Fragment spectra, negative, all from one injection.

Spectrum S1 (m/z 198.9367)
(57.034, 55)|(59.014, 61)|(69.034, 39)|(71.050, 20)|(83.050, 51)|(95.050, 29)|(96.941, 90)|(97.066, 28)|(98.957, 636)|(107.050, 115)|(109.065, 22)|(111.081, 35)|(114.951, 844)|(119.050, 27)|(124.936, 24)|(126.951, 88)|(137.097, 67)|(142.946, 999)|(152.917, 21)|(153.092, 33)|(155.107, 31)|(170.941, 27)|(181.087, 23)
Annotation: Likely inorganic or metal-containing ion. Energy setting: 30.

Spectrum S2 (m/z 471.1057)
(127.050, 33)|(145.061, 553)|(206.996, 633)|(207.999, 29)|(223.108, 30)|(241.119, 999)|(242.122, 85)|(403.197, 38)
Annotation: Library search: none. Tentative formulas, best first: C19H23N2O10S-, score 0.13. Low-mass fragments fit 145.061 C5H9N2O3-. Energy setting: 25.

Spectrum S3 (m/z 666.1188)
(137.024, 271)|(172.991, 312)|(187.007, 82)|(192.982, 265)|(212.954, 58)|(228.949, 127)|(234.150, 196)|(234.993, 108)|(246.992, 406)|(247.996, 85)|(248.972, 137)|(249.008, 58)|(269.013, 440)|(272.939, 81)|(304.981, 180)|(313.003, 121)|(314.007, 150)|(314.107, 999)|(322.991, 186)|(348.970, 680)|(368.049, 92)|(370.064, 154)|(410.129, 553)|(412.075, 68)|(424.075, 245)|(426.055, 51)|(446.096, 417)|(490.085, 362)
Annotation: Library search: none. Tentative formulas, best first: C25H32NO16S2-, score 0.55. If right, neutral C25H33NO16S2, [M-H]-. If C25H32NO16S2-: peaks explained: 234.150 C14H20NO2-, 192.982 C5H5O6S-, 187.007 C7H7O4S-, 172.991 C6H5O4S-, 137.024 C7H5O3-. Neutral losses: C6H8O6 to 490.085. Energy setting: 40.

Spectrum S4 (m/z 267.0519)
(51.024, 69) (C4H3-)|(71.050, 277) (C4H7O-)|(95.014, 999) (C5H3O2-)|(96.045, 22)|(127.040, 76) (C6H7O3-)|(139.003, 117)|(141.055, 21)|(199.097, 41)|(221.842, 27)|(223.019, 27)|(225.125, 38)
Annotation: Ion formula probably C12H11O7-. Energy setting: 30.

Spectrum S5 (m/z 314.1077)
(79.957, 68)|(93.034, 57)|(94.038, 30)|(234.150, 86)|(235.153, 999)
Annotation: Ion formula C14H20NO5S-; adduct and structure open. A better scan would help confirm this. Some main peaks are unassigned, so the spectrum may be mixed. Energy setting: 40.

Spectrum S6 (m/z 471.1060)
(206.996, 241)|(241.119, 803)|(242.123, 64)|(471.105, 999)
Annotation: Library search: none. Tentative formulas, best first: C14H25N4O10P2-, score 0.40; C19H23N2O10S-, score 0.15. Energy setting: 10.

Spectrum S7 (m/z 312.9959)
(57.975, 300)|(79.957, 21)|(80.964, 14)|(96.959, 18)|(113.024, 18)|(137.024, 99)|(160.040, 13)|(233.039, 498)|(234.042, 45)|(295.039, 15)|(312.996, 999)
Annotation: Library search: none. Tentative formulas, best first: C11H9N2O5S2-, score 0.36. Neutral losses: SO3 to 233.039. Energy setting: 25.

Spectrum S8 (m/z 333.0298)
(113.024, 8) (C5H5O3-)|(157.087, 6)|(175.025, 7) (C6H7O6-)|(187.007, 27) (C7H7O4S-)|(253.072, 59) (C12H13O6- (SO3 lost))|(333.029, 999) (precursor)
Annotation: Likely formula C12H14O9S ([M-H]-, ion C12H13O9S-). A better scan would help confirm this. Energy setting: 10.
Ranked candidates for C12H14O9S [M-H]-: 7% O=C(C=Cc1ccc(O)c(O)c1)OCC(CO)OS(=O)(=O)O (in silico) | 4% O=C(C=Cc1ccc(O)c(O)c1)OCC(O)COS(=O)(=O)O (in silico) | 89% something else

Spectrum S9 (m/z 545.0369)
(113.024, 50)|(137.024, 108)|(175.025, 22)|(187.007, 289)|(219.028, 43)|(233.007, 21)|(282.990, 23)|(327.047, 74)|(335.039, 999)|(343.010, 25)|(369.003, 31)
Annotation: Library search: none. Tentative formulas, best first: C24H17O13S-, score 0.11. Low-mass fragments fit 113.024 C5H5O3-. Energy setting: 25.

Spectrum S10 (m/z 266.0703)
(124.007, 123) (C2H6NO3S-)|(145.061, 8)|(146.064, 5) (C6H12NOS-)|(147.066, 8) (C6H11O4-)|(206.997, 13) (C6H7O6S- (C3H9N lost))|(219.845, 10)|(225.124, 7)|(266.070, 999) (precursor)
Annotation: Likely formula C9H17NO6S ([M-H]-, ion C9H16NO6S-). Class: Fatty Acyls. Energy setting: 20.
Ranked candidates for C9H17NO6S [M-H]-: 14% O=C(O)CCCCCC(=O)NCCS(=O)(=O)O (in silico) | 86% something else

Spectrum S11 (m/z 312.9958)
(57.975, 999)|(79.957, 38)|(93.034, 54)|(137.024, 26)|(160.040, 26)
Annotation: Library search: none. Tentative formulas, best first: C11H9N2O5S2-, score 0.31. Energy setting: 50.

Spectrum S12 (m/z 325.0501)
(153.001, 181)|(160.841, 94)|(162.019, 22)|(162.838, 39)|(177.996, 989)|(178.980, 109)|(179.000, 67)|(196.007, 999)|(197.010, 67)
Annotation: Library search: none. Tentative formulas, best first: C13H13N2O6S-, score 0.66. If right, neutral C13H14N2O6S, [M-H]-. If C13H13N2O6S-: fragment formulas: 196.007 C8H6NO3S-, 153.001 C7H5O2S-. Neutral losses: C5H7NO3 to 196.007. Energy setting: 25.

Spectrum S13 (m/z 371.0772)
(113.023, 50) (C5H5O3-)|(157.097, 22)|(194.045, 21)|(195.065, 43)|(211.987, 86)|(229.014, 111)|(254.034, 38)|(307.061, 444) (C18H11O5- (CH2O2 + H2O lost))|(308.064, 44)|(325.071, 999) (C18H13O6- (CH2O2 lost))|(326.075, 101)|(333.012, 21)
Annotation: Ion formula probably C19H15O8-. A better scan would help confirm this. Energy setting: 25.

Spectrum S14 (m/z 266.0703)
(106.980, 8)|(124.007, 384) (C2H6NO3S-)|(145.061, 9)|(147.066, 9)|(206.996, 14)|(219.845, 12)|(225.124, 14)|(248.059, 14)|(266.070, 999) (precursor)
Annotation: Likely formula C9H17NO6S ([M-H]-, ion C9H16NO6S-). Class: Fatty Acyls. Energy setting: 25.
Ranked candidates for C9H17NO6S [M-H]-: 14% O=C(O)CCCCCC(=O)NCCS(=O)(=O)O (in silico) | 86% something else

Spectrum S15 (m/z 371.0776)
(325.072, 999) (C18H13O6- (CH2O2 lost))|(326.075, 99)|(371.077, 567) (precursor)
Annotation: Ion formula probably C19H15O8-. Energy setting: 10.

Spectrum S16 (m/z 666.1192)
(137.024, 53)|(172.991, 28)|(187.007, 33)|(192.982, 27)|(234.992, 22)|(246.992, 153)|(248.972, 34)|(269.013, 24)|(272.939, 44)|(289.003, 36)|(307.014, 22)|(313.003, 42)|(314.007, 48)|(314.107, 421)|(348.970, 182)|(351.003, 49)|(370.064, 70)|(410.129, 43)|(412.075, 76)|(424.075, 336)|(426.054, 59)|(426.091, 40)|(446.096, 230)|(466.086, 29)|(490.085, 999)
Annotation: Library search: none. Tentative formulas, best first: C25H32NO16S2-, score 0.54. If right, neutral C25H33NO16S2, [M-H]-. Neutral losses: C6H8O6 to 490.085. Energy setting: 30.

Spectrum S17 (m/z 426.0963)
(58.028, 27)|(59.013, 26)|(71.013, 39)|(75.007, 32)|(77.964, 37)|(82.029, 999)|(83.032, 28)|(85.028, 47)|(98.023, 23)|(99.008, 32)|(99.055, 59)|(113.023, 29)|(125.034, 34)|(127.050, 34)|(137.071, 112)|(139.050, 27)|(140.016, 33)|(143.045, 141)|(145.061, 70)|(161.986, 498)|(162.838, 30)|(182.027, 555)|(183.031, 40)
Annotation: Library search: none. No confident formula. Low-mass fragments fit 145.061 C5H9N2O3-, 143.045 C5H7N2O3-. Energy setting: 50.

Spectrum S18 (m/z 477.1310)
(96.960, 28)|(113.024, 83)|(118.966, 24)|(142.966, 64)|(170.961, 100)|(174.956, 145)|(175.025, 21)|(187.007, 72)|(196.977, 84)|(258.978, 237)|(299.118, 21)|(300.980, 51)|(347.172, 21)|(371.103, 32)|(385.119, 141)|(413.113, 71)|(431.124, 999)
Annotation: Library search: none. No confident formula. Neutral losses: CH2O2 to 431.124. Low-mass fragments fit 113.024 C5H5O3-. Energy setting: 30.

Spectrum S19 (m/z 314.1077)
(113.024, 510) (C5H5O3-)|(137.024, 999) (C7H5O3-)|(138.027, 429)|(235.154, 602)
Annotation: Likely formula C14H21NO5S ([M-H]-, ion C14H20NO5S-). Class: Organic sulfuric acids and derivatives. A better scan would help confirm this. Energy setting: 10.
Ranked candidates for C14H21NO5S [M-H]-: 40% CNCC1CCCCC1(O)c1cccc(OS(=O)(=O)O)c1 | 60% something else

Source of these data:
Species named by the depositors: Homo sapiens
Title: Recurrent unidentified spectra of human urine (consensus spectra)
